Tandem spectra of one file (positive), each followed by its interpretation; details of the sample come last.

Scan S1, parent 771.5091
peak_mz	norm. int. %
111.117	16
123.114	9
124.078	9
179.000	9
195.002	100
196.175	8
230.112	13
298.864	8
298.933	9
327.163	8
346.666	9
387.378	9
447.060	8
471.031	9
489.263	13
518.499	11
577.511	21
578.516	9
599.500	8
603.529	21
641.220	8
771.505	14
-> Tentative composition C40H77NaO10P+. Estimated probability 0.57. Observed at 2.1 min.
Fragment ions: 195.002 C3H9NaO6P+ | 111.117 C8H15+

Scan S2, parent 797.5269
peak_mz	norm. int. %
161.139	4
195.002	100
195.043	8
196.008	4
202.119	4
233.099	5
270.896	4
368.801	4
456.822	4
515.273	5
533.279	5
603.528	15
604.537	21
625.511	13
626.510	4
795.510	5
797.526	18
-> Tentative composition C42H79NaO10P+. Observed at 3.5 min.
Fragment ions: 797.526 precursor | 533.279 C24H47NaO9P+ | 195.002 C3H9NaO6P+

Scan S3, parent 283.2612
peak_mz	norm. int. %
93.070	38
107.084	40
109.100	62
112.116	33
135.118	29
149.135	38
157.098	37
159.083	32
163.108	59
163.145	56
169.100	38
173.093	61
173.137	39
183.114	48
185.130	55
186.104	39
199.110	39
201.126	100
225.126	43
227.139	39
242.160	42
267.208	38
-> Tentative composition C18H35O2+. This scan alone may not settle the call. Much of the strong signal is not assigned to this ion. Observed at 2.8 min.

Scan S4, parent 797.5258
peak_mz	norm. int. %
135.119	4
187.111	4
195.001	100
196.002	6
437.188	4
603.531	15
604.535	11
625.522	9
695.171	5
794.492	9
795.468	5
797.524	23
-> Tentative composition C42H79NaO10P+. Observed at 6.3 min.

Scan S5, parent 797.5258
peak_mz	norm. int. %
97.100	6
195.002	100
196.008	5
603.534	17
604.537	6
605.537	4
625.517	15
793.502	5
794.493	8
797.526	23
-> Tentative composition C42H79NaO10P+. Observed at 2.4 min.
Fragment ions: 797.526 precursor | 195.002 C3H9NaO6P+ | 97.100 C7H13+

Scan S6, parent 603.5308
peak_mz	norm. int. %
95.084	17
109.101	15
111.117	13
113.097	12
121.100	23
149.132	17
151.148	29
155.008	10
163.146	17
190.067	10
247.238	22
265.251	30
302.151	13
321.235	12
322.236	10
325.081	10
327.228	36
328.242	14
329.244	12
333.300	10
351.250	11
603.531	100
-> Tentative composition C39H71O4+. Observed at 2.8 min.

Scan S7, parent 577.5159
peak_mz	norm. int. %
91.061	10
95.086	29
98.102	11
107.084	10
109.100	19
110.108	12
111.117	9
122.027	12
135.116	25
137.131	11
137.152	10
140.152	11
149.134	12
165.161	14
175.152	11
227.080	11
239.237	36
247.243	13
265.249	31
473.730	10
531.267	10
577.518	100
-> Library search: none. Formula: undetermined. Low-mass fragments fit 149.134 C11H17+, 111.117 C8H15+. Observed at 3.0 min.

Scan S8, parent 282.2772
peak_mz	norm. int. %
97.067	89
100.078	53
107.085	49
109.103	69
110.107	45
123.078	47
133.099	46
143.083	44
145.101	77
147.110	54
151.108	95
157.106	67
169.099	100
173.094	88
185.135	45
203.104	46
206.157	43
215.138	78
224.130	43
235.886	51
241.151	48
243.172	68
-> Tentative composition C18H36NO+. This scan alone may not settle the call. Much of the strong signal is not assigned to this ion. Observed at 3.0 min.

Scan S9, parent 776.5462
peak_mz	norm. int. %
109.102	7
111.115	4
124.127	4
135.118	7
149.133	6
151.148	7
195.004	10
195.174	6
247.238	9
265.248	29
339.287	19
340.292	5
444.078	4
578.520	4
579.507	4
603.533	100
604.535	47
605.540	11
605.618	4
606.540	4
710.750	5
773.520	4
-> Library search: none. Formula: undetermined. Low-mass fragments fit 135.118 C10H15+, 109.102 C8H13+. Observed at 3.5 min.

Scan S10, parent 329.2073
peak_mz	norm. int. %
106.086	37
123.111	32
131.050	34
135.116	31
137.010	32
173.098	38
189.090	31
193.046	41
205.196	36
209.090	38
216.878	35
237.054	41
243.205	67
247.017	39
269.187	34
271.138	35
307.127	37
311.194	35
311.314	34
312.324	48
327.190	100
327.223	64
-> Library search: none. Formula: undetermined. Losses from the precursor: C2H4O2 to 269.187, C3H2O3 to 243.205. Low-mass fragments fit 106.086 C4H12NO2+. Observed at 2.4 min.

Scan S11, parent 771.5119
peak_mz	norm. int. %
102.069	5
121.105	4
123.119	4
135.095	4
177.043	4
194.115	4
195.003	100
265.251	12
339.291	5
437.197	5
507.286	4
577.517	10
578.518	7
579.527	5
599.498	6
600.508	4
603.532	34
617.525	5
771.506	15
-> C40H77NaO10P+; most likely C40H77O10P as [M+Na]+. No structure assigned. Likely class: Glycerophospholipids. Estimated probability 0.89. Observed at 3.6 min.
Fragment ions: 771.506 precursor | 617.525 C36H74O5P+ (C4H3NaO5 lost) | 437.197 C19H34O9P+

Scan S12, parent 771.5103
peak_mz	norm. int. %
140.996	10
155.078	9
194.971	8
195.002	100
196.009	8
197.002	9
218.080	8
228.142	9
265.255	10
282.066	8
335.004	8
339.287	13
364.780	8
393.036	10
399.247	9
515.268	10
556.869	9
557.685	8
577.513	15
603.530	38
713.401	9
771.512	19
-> Tentative composition C40H77NaO10P+. Estimated probability 0.57. Observed at 6.1 min.
Fragment ions: 771.512 precursor | 265.255 C18H33O+ | 195.002 C3H9NaO6P+ | 194.971 C4H4O7P+

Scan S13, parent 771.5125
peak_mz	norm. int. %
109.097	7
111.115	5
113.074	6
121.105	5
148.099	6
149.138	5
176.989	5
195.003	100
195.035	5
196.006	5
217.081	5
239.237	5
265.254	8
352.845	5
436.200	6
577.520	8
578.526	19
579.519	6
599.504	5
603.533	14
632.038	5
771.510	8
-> Tentative composition C40H77NaO10P+. Observed at 0.5 min.
Fragment ions: 771.510 precursor | 265.254 C18H33O+ | 239.237 C16H31O+ | 195.003 C3H9NaO6P+ | 111.115 C8H15+

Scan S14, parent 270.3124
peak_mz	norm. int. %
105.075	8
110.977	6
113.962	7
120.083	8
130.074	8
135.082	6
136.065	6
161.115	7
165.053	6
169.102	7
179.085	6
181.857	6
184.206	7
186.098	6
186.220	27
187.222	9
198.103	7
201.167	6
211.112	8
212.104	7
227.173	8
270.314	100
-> Tentative composition C18H40N+. This scan alone may not settle the call. Observed at 2.3 min.

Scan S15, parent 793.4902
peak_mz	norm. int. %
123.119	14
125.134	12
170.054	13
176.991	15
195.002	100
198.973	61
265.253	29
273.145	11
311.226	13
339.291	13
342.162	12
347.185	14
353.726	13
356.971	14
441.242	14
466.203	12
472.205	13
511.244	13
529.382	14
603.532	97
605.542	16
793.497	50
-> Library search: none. Formula: undetermined. Low-mass fragments fit 125.134 C9H17+, 123.119 C9H15+. Observed at 2.3 min.

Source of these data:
Instrument: maXis
Sample: run type: blank
Study: Cave Bacteria Metabolic Profiling
Keywords: Cave Bacteria
